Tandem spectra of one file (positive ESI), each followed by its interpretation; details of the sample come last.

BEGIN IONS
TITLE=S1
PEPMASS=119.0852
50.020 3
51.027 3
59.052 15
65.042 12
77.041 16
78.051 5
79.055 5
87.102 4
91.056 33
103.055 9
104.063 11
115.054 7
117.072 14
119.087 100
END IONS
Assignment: Ion formula probably C9H11+. This spectrum alone may not be enough to confirm it. RT = 0.6 min

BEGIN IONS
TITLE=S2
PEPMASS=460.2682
107.086 2
119.086 61 C9H11+
129.055 2
133.065 2
135.080 19 C9H11O+
147.064 2
281.138 13 C15H21O5+
295.118 2
397.200 2
415.211 88 C24H31O6+ loss of C2H7N
443.206 22
460.268 100 precursor
END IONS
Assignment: Ion formula probably C26H38NO6+. Confidence 0.59. RT = 0.8 min

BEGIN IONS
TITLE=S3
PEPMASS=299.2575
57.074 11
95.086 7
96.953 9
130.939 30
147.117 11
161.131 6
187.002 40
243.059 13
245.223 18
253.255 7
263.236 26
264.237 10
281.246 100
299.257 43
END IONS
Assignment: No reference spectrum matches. Formula: undetermined. Losses from the precursor: 2 H2O to 263.236. Fragments with one fitting formula: 95.086 C7H11+. RT = 1.1 min

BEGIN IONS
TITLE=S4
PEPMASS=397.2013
101.025 3
107.085 6 C8H11+
119.085 17 C9H11+
129.054 3
133.064 12 C9H9O+
135.080 22 C9H11O+
149.096 4 C10H13O+
157.101 3 C12H13+
171.115 3
199.112 5 C14H15O+
207.101 22 C12H15O3+
217.123 3 C14H17O2+
263.127 27 C15H19O4+
397.200 100 precursor
END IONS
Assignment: Ion formula probably C24H29O5+. Confidence 0.58. RT = 1.2 min.
Ranked candidates for C24H30O6 [M+H-H2O]+: Dimethyldibenzylidene sorbitol, Cc1ccc(C2OC3COC(c4ccc(C)c(C)c4)OC3C(C(O)CO)O2)cc1C: 0.10; Cc1cc(C)cc(C2OC3COC(c4cc(C)cc(C)c4)OC3C(C(O)CO)O2)c1: 0.03; none of these: 0.87

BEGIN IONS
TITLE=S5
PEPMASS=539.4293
223.169 4 C14H23O2+
379.282 4
391.360 11
405.372 3
457.402 6 C31H53O2+ loss of CH6O4
467.382 7
468.388 5
485.398 10 C32H53O3+ loss of 3 H2O
486.408 5
503.410 39 C32H55O4+ loss of 2 H2O
504.413 21
521.420 100 C32H57O5+ loss of H2O
522.425 18
539.430 36 precursor
END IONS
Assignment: Likely formula C32H58O6 ([M+H]+, ion C32H59O6+). Confidence 0.72. RT = 1.6 min.
Ranked candidates for C32H58O6 [M+H]+: 13,20-dioxodotriacontanedioic acid, O=C(O)CCCCCCCCCCCC(=O)CCCCCCC(=O)CCCCCCCCCCCC(=O)O: 0.11; none of these: 0.89

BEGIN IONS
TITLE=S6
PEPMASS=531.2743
119.085 66 C9H11+
133.064 14 C9H9O+
235.147 4 C18H19+
237.164 1
243.101 3 C15H15O3+
261.110 1
263.125 7
307.117 6 C16H19O6+
397.199 9 C24H29O5+
411.178 9 C24H27O6+
472.287 2
531.271 100 precursor
END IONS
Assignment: Ion formula probably C33H39O6+. Another ion of the same compound would help confirm this. Confidence 0.87. RT = 2.1 min

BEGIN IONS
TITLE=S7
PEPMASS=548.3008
104.107 3
119.086 32 C9H11+
133.064 7 C9H9O+
146.981 5
235.148 2
263.127 9 C15H19O4+
307.118 4 C16H19O6+
342.309 2
343.312 5
397.202 12 C24H29O5+
411.180 8 C24H27O6+
488.283 12
489.287 51 C31H39NO4+•
531.274 100 C33H39O6+ loss of NH3
END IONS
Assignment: Ion formula probably C33H42NO6+. This scan alone may not settle the call. Confidence 0.82. RT = 2.2 min

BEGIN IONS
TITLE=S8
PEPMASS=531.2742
119.086 56 C9H11+
133.064 11 C9H9O+
135.080 1
235.148 3 C18H19+
243.101 2
261.110 1
263.127 10 C15H19O4+
307.117 5 C16H19O6+
397.200 12 C24H29O5+
411.180 8 C24H27O6+
531.273 100 precursor
END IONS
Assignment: Ion formula probably C33H39O6+. Another ion of the same compound would help confirm this. Confidence 0.67. RT = 2.6 min

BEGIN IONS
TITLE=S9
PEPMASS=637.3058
337.023 6 C11H15O8P2+
393.087 7 C15H23O8P2+
469.117 5 C21H27O8P2+
525.179 22 C25H35O8P2+
581.241 64 C29H43O8P2+ loss of C4H8
637.302 100 precursor
END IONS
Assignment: Ion formula probably C33H51O8P2+. Another ion of the same compound would help confirm this. Confidence 0.76. RT = 2.6 min

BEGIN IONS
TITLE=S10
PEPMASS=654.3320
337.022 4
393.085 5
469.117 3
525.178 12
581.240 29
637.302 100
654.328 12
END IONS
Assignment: Likely formula C33H50O8P2 ([M+NH4]+, ion C33H54NO8P2+). RT = 2.6 min

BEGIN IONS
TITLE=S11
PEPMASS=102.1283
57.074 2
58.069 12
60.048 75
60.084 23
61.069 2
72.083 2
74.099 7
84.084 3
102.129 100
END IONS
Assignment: Ion formula probably C6H16N+. RT = 2.8 min

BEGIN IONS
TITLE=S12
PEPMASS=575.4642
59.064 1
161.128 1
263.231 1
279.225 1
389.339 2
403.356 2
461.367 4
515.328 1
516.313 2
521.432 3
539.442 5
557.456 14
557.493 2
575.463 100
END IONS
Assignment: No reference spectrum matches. Formula: undetermined. Losses from the precursor: H2O to 557.456, 2 H2O to 539.442, 3 H2O to 521.432. RT = 3.0 min

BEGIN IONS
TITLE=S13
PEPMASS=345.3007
57.073 5
95.088 6
98.983 4
181.015 5
252.002 5
253.253 26 C17H33O+ loss of C3H8O3
271.256 5
271.272 4
285.100 8
310.322 5
327.291 100 C20H39O3+ loss of H2O
328.083 42
328.210 7
345.298 34 precursor
END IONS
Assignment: Likely formula C20H40O4 ([M+H]+, ion C20H41O4+). This scan alone may not settle the call. Confidence 0.79. RT = 3.0 min

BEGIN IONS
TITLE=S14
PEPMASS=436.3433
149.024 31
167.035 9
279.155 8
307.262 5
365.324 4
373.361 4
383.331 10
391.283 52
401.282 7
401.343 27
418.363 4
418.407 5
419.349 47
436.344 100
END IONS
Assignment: Ion formula probably C26H46NO4+. This spectrum alone may not be enough to confirm it. RT = 3.1 min

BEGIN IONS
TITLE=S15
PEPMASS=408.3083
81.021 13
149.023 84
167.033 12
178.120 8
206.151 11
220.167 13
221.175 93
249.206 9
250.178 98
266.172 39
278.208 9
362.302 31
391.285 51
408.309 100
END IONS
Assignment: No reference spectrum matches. Tentative formulas, best first: C22H43NNaO4+ (82% of fragment height). Losses from the precursor: CH2O2 to 362.302. RT = 3.1 min

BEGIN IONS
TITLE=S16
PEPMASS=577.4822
265.219 3
279.230 3
405.371 8 C27H49O2+
419.390 5 C28H51O2+
435.354 3
443.370 2
449.362 4 C28H49O4+
463.378 3 C29H51O4+
477.394 4 C30H53O4+
517.359 6
523.457 7
541.464 8 C36H61O3+ loss of 2 H2O
559.472 59 C36H63O4+ loss of H2O
577.481 100 precursor
END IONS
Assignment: Ion formula probably C36H65O5+. Confidence 0.56. RT = 3.1 min

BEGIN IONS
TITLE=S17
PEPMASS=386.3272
81.072 33
83.087 28
95.086 44 C7H11+
131.085 27 C10H11+
149.132 29 C11H17+
163.148 55 C12H19+
173.131 64
175.149 58 C13H19+
181.159 42 C12H21O+
193.160 48
209.152 33
227.164 36 C13H23O3+
228.196 100 C13H26NO2+
244.191 90 C13H26NO3+
END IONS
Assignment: Ion formula probably C22H44NO4+. Another ion of the same compound would help confirm this. Confidence 0.83. RT = 3.2 min

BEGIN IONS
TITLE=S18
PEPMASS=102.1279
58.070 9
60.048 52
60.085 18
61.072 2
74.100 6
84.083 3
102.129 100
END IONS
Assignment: Ion formula probably C6H16N+. RT = 3.3 min

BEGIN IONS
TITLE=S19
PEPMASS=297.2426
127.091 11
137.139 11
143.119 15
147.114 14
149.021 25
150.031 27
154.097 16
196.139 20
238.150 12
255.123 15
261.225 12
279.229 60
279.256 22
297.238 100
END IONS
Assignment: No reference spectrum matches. Formula: undetermined. RT = 3.4 min

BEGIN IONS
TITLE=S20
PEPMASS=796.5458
184.072 17 C9H12O4+•
613.480 3
737.472 5 C41H70O9P+ loss of C3H9N
778.534 84 C44H77NO8P+ loss of H2O
796.546 100 precursor
END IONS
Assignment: Ion formula probably C44H79NO9P+. Confidence 0.58. RT = 3.9 min

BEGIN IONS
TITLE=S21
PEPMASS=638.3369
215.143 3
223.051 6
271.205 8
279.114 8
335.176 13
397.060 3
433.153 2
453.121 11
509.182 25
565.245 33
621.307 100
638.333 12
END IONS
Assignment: Ion formula probably C33H54NO7P2+. RT = 4.6 min

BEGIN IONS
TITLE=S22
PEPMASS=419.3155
57.073 6
71.087 19
85.103 10
127.148 14 C9H19+
149.023 57 C8H5O3+
167.034 5 C8H7O4+
275.166 16
293.176 12 C17H25O4+
341.178 1
342.178 2
419.317 100 precursor
END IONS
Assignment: Ion formula probably C26H43O4+. This spectrum alone may not be enough to confirm it. Confidence 0.70. RT = 4.6 min

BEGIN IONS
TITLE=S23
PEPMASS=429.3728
137.097 5
165.090 100 C10H13O2+
179.104 4
205.124 5
412.362 2
429.372 53 precursor
END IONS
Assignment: The ion is C29H49O2+. Likely class: Prenol lipids. This scan alone may not settle the call. Confidence 0.96. RT = 5.0 min.
Ranked candidates for C29H48O2 [M+H]+: Cc1c(C)c2c(c(C)c1O)CCC(C)(C=CCC(C)CCCC(C)CCCC(C)C)O2: 0.23; none of these: 0.77

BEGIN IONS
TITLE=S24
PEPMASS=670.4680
119.086 18 C9H11+
129.056 2
135.080 3
239.236 14 C16H31O+
367.285 4 C22H39O4+
385.292 37
501.357 28 C31H49O5+
519.368 62 C31H51O6+
519.417 2
533.336 5
653.442 100 C40H61O7+ loss of NH3
670.470 96 precursor
END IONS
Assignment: Ion formula probably C40H64NO7+. Confidence 0.62. RT = 5.1 min

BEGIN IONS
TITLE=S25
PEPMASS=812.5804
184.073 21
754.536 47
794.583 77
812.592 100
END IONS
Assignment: Ion formula probably C45H83NO9P+. RT = 5.2 min

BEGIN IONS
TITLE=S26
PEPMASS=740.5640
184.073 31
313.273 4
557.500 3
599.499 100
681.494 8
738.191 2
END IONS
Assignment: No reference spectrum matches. Tentative formulas, best first: C40H79NNaO9+ (89% of fragment height). RT = 6.1 min

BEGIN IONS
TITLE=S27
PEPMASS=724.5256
203.180 5 C15H23+
266.284 4 C18H36N+
269.226 4 C20H29+
279.269 5 C19H35O+
361.274 87 C23H37O3+
364.261 59 C18H39NO4P+
438.299 3
484.283 10 C25H43NO6P+
583.509 37 C39H67O3+
706.517 6 C41H73NO6P+ loss of H2O
724.527 100 precursor
END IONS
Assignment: A weak lead: PE O-36:5, C41H74NO7P, [M+H]+. Confidence 0.59. RT = 6.6 min

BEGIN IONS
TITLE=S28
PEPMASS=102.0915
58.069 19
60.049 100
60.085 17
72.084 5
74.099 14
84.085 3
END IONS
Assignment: Ion formula probably C5H12NO+. Much of the strong signal is not assigned to this ion. RT = 7.6 min

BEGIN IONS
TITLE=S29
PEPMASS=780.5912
184.077 1
294.311 1
307.301 1
389.303 25 C25H41O3+
392.294 13
466.326 1
512.314 3 C27H47NO6P+
597.495 1
639.567 9
721.482 1
780.588 100 precursor
END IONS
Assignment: A weak lead: PE O-40:5, C45H82NO7P, [M+H]+. Confidence 0.52. RT = 7.6 min

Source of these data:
Run type: pooled QC
Dataset: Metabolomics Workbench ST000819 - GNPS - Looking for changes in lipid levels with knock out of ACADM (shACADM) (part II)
Tags: Metabolomics Workbench, ST000819, MS analysis
Accession: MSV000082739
